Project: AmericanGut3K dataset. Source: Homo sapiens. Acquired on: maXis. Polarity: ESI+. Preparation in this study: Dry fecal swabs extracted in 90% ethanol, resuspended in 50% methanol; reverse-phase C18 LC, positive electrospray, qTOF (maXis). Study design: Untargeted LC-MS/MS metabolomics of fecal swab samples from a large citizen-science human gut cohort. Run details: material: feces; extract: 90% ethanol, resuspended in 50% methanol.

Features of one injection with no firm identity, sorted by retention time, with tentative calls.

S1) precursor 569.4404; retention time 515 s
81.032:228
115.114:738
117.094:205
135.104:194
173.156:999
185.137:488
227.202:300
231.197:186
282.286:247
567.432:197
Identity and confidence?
Not annotated.

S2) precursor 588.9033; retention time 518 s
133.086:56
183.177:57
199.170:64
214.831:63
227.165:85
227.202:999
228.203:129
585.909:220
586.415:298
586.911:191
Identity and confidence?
Not annotated.

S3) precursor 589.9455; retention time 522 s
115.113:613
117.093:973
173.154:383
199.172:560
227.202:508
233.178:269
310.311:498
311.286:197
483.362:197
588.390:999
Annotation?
By mass alone: 173.154 C10H21O2+, 115.113 C7H15O+.

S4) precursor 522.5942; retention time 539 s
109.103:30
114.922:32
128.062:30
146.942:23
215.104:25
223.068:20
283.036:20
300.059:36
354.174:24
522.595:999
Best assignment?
Best ion formula, uncertain: C36H76N+. A better scan would help confirm this.

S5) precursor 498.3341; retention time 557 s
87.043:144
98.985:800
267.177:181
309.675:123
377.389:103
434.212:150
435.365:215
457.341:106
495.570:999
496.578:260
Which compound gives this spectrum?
By mass alone: 87.043 C4H7O2+.

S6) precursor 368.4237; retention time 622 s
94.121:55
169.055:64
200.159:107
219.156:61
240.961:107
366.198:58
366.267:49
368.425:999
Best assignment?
Best ion formula, uncertain: C25H54N+. A better scan would help confirm this.

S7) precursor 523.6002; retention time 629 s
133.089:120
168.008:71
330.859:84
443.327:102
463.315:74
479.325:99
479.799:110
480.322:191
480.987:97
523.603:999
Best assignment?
Best ion formula, uncertain: C36H76N+. The selected precursor is its M+1 isotope peak.
